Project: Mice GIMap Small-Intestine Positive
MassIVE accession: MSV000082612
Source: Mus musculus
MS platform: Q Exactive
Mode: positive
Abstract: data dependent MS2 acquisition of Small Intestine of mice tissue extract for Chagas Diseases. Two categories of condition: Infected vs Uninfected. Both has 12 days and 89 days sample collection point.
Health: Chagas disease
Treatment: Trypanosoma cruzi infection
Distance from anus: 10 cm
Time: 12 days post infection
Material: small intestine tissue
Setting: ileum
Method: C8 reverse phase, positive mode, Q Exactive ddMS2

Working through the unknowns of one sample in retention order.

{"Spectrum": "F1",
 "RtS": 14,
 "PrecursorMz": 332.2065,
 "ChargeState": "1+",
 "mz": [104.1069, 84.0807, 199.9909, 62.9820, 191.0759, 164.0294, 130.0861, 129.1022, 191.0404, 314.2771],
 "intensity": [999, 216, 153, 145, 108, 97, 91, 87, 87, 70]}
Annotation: Small ions: 130.0861 C6H12NO2+, 129.1022 C6H13N2O+, 104.1069 C5H14NO+, 84.0807 C5H10N+. Often a marker: 104.1069 (choline), 84.0807 (lysine or pipecolate immonium); isomers are possible. Candidate ion formulas, none certain: C16H30NO6+ (36% of fragment height). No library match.

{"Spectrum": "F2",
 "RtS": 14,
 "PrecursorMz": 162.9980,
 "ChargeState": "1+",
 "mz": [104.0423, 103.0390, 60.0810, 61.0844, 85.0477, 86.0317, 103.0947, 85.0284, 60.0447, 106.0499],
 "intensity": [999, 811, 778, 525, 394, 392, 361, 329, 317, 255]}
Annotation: No confident formula. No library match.

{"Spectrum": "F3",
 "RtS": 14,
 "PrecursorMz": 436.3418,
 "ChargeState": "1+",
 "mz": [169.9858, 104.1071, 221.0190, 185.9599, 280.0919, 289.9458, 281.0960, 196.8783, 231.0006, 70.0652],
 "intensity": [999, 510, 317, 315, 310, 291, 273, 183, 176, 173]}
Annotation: Ion formula C26H46NO4+; adduct and structure open. This scan alone may not settle the call. Much of the strong signal is not assigned to this ion.

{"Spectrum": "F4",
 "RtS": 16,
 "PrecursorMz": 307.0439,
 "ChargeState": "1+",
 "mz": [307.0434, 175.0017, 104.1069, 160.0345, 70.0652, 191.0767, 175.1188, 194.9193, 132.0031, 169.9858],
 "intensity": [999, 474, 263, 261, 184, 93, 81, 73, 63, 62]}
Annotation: Losses from the precursor: C5H8O4 to 175.0017. Small ions: 104.1069 C5H14NO+, 70.0652 C4H8N+. Often a marker: 104.1069 (choline), 70.0652 (proline immonium); isomers are possible. No confident formula. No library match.

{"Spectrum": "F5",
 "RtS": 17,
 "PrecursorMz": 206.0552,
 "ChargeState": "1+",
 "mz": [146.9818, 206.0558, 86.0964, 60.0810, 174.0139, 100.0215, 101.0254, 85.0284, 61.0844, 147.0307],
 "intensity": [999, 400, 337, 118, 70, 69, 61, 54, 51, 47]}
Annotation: Likely Phosphocholine, C[N+](C)(C)CCOP(=O)([O-])O (C5H14NO4P, [M+Na]+).
Assigned peaks: 206.0558 C5H14NNaO4P+ precursor | 146.9818 C2H5NaO4P+ loss of C3H9N | 86.0964 C5H12N+ | 60.0810 C3H10N+ protonated trimethylamine
Ranked candidates for C5H14NO4P [M+Na]+: Phosphocholine, C[N+](C)(C)CCOP(=O)([O-])O, p=72% | not listed, p=28%

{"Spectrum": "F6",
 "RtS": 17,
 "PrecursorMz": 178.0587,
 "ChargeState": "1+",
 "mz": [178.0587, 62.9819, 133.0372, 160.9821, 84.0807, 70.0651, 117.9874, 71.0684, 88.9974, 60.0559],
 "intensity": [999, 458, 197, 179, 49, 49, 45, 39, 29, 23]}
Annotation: Ion formula C6H9N3NaO2+; adduct and structure open.

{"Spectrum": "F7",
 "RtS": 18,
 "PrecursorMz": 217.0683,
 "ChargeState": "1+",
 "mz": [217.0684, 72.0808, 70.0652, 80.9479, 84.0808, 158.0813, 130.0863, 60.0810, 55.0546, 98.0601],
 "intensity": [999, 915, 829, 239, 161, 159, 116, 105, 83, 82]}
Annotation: Small ions: 98.0601 C5H8NO+, 70.0652 C4H8N+, 55.0546 C4H7+. Often a marker: 70.0652 (proline immonium); isomers are possible. No confident formula. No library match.

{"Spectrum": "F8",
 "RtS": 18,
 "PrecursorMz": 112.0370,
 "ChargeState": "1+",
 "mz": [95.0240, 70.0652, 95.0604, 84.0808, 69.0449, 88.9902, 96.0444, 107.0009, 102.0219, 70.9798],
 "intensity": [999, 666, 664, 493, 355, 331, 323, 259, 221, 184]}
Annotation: Ion formula probably C3H7NNaO2+. This ion alone may not settle the call.
